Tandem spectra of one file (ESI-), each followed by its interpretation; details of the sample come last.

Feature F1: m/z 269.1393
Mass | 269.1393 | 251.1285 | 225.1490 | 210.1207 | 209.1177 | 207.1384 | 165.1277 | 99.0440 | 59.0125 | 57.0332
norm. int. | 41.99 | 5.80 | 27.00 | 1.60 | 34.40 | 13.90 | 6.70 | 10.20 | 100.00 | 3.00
Mass differences fit CO2 to 225.1490, C2H4O2 to 209.1177. CE 27.5.

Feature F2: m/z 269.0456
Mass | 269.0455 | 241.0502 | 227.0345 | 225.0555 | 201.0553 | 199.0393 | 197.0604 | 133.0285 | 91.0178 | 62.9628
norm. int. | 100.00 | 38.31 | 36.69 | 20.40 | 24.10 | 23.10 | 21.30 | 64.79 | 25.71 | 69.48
ion | C15H9O5- precursor | C14H9O4- | C13H7O4- | C14H9O3- | - | C12H7O3- | C13H9O2- | - | - | -
Ion formula C15H9O5-; adduct and structure open. CE 27.5.

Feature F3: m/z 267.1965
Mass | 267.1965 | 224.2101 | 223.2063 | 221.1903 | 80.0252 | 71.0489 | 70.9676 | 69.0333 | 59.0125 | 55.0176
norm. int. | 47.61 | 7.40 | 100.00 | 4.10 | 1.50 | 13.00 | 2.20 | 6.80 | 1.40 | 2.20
Mass differences fit CO2 to 223.2063. Formula candidates: C16H27O3- 0.69. If right, neutral C16H28O3, [M-H]-. Assuming C16H27O3-: fragment formulas: 223.2063 C15H27O-, 221.1903 C15H25O-. CE 27.5.

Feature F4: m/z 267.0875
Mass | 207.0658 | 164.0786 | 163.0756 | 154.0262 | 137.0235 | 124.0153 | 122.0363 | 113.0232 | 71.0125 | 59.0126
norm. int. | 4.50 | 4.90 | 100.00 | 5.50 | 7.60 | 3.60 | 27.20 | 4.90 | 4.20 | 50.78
ion | C11H11O4- | - | C10H11O2- | - | - | - | - | - | - | -
C13H15O6-; most likely C13H16O6 as [M-H]-. No structure assigned. CE 27.5.

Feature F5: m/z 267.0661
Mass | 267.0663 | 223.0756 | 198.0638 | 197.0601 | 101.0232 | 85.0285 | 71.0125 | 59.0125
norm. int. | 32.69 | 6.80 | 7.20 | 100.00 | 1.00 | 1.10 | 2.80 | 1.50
ion | C16H11O4- precursor | C15H11O2- | - | C13H9O2- | - | - | - | -
C16H11O4-; most likely C16H12O4 as [M-H]-. No structure assigned. Likely class: Benzene and substituted derivatives. CE 27.5.

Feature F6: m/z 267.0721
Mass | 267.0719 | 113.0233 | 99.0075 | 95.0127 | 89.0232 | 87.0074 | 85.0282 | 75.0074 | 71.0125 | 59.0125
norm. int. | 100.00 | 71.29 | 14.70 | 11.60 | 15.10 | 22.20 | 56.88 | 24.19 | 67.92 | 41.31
Tentative composition C9H15O9-. The call may need more than this one scan. CE 27.5.

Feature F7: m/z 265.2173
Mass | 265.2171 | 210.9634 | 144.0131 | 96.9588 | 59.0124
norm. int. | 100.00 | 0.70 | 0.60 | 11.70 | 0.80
Tentative composition C17H29O2-. CE 27.5.

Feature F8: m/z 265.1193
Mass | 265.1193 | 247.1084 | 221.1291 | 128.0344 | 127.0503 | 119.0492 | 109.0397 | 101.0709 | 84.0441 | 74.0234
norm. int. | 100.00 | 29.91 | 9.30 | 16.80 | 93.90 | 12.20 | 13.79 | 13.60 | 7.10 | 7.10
Mass differences fit H2O to 247.1084. CE 27.5.

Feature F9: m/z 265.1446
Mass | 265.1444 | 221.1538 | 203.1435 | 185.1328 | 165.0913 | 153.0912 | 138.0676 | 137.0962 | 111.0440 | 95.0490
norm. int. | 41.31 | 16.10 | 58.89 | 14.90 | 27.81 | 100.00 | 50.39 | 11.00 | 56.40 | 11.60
Mass differences fit CO2 to 221.1538. CE 27.5.

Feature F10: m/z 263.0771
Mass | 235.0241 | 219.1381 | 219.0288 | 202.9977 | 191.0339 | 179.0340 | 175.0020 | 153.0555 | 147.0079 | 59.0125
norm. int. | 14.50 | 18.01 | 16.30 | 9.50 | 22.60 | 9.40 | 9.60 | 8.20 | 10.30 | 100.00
Tentative composition C10H15O8-. CE 27.5.

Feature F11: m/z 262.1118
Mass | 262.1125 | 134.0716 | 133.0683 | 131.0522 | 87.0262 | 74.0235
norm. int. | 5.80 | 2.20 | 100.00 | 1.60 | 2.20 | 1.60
Tentative composition C11H20NO4S-. The call may need more than this one scan. CE 27.5.

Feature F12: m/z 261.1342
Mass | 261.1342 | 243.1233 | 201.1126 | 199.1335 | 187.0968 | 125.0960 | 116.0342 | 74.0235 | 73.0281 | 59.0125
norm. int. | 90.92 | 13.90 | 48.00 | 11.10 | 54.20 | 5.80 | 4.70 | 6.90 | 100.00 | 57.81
Mass differences fit H2O to 243.1233, C2H4O2 to 201.1126. CE 27.5.

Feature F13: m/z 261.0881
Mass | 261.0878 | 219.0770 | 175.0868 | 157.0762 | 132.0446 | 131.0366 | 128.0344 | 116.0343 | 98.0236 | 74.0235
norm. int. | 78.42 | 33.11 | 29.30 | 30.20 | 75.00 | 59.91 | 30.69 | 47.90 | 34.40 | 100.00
Tentative composition C13H13N2O4-. The call may need more than this one scan. CE 27.5.

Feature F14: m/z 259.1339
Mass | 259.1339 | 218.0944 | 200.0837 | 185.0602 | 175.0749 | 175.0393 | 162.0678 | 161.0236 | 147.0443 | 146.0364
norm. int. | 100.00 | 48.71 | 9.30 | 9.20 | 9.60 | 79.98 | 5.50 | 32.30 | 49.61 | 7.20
ion | C16H19O3- precursor | C13H14O3-• | C13H12O2-• | C12H9O2- | - | C10H7O3- | - | C9H5O3- | C9H7O2- | -
C16H19O3-; most likely C16H20O3 as [M-H]-. No structure assigned. CE 27.5.

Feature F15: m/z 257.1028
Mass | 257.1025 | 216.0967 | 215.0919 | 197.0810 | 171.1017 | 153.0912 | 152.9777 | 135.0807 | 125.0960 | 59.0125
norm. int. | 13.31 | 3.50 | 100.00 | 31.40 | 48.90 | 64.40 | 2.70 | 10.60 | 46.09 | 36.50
Tentative composition C12H17O6-. The call may need more than this one scan. CE 27.5.

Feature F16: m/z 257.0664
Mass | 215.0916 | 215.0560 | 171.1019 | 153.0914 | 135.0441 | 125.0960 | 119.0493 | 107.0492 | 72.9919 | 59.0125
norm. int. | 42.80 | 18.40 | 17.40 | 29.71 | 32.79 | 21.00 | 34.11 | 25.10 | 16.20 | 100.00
C11H13O7-; most likely C11H14O7 as [M-H]-. No structure assigned. CE 27.5.

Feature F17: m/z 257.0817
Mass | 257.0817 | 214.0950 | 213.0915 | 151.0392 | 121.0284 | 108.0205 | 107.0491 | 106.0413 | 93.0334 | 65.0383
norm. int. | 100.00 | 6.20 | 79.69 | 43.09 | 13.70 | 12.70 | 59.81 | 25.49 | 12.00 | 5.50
Mass differences fit CO2 to 213.0915. By mass alone: 108.0205 C4H2N3O-, 106.0413 C5H4N3-. CE 27.5.

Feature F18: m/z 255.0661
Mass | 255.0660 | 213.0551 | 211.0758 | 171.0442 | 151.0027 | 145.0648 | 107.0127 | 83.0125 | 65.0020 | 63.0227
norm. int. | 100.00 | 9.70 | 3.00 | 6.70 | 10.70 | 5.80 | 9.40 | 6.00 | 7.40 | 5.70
Tentative composition C15H11O4-. The call may need more than this one scan. CE 27.5.

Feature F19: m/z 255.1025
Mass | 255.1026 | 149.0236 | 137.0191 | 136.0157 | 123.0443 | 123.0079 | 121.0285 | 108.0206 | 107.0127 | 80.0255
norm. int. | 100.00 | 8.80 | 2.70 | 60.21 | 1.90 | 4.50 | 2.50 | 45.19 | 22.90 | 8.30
C16H15O3-; most likely C16H16O3 as [M-H]-. No structure assigned. CE 27.5.

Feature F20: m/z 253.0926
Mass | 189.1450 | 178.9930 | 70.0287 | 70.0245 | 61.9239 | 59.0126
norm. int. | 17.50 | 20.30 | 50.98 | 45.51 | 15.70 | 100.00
Tentative composition C9H17O8-. Some main peaks are unassigned, so the spectrum may be mixed. CE 27.5.

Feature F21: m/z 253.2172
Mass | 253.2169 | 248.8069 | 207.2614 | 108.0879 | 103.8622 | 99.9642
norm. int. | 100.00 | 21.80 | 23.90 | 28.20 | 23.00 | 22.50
Ion formula C16H29O2-; adduct and structure open. Some main peaks are unassigned, so the spectrum may be mixed. CE 27.5.

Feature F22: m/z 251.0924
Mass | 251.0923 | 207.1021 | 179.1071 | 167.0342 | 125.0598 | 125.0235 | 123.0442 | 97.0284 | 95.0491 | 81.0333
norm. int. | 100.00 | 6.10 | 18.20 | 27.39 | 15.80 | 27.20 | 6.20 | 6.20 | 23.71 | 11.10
Ion formula C13H15O5-; adduct and structure open. CE 27.5.

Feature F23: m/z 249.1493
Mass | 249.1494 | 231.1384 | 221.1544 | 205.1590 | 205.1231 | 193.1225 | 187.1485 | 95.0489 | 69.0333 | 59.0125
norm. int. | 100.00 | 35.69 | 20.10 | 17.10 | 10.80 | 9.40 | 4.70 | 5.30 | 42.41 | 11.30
ion | C15H21O3- precursor | C15H19O2- | C14H21O2- | C14H21O- | C13H17O2- | C12H17O2- | C14H19- | - | - | -
Tentative composition C15H21O3-. The call may need more than this one scan. CE 27.5.

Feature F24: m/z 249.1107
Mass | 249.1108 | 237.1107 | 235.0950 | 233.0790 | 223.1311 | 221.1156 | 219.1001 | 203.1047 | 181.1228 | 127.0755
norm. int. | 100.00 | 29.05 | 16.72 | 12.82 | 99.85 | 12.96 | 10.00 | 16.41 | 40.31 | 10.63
Mass differences fit CO to 221.1156, CH2O to 219.1001, CH2O2 to 203.1047. CE 27.5.

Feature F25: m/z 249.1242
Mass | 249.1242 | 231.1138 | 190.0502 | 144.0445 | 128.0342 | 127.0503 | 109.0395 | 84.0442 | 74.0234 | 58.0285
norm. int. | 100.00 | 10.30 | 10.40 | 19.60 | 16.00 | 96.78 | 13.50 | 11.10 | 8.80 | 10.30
Mass differences fit H2O to 231.1138, C3H9N to 190.0502. CE 27.5.

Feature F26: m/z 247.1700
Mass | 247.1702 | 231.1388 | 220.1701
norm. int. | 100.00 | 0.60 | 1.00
C16H23O2-; most likely C16H24O2 as [M-H]-. No structure assigned. CE 27.5.

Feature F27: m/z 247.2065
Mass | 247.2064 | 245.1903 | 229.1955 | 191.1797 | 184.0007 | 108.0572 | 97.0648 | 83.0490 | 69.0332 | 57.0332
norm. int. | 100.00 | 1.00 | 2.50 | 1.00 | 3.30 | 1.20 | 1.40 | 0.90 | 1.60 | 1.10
Mass differences fit H2O to 229.1955. CE 27.5.

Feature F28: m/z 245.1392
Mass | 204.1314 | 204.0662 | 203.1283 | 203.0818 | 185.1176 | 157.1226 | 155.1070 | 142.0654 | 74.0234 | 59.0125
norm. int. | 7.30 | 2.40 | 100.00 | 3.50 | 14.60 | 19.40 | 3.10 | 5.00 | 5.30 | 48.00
Mass differences fit C2H2O to 203.1283, C2H4O2 to 185.1176. CE 27.5.

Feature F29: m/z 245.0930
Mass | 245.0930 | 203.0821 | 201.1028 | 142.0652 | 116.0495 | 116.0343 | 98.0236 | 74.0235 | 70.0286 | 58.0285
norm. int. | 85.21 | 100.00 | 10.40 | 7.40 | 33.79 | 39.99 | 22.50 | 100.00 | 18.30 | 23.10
Tentative composition C13H13N2O3-. The call may need more than this one scan. CE 27.5.

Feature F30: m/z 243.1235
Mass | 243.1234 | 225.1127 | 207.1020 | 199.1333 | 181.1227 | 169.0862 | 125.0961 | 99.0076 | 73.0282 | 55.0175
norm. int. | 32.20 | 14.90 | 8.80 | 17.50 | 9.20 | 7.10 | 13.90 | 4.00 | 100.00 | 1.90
Mass differences fit H2O to 225.1127, CO2 to 199.1333. CE 27.5.

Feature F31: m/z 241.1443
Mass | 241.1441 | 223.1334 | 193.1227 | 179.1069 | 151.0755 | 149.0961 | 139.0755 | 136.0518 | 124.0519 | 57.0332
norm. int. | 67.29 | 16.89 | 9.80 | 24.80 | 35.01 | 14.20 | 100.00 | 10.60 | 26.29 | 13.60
Mass differences fit H2O to 223.1334. CE 27.5.

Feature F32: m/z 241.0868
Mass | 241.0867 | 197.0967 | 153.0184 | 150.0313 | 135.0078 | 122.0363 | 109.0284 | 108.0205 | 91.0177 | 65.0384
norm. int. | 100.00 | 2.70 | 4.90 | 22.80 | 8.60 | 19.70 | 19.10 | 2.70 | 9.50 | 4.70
Ion formula C15H13O3-; adduct and structure open. CE 27.5.

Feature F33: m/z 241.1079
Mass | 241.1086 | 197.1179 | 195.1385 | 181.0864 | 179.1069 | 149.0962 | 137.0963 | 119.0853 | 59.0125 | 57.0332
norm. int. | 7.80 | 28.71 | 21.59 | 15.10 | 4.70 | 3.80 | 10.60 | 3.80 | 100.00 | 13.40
Tentative composition C12H17O5-. The call may need more than this one scan. CE 27.5.

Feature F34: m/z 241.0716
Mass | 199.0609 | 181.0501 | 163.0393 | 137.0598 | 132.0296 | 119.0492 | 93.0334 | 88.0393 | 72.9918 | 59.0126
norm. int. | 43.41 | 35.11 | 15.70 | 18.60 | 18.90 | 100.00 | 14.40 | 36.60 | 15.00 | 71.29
Ion formula C11H13O6-; adduct and structure open. CE 27.5.

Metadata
Source given for the study: Indigofera bungeana
MS platform: Q Exactive
Title: Reference metabolome of Indigofera bungeana, several tissues, redundant spectra removed
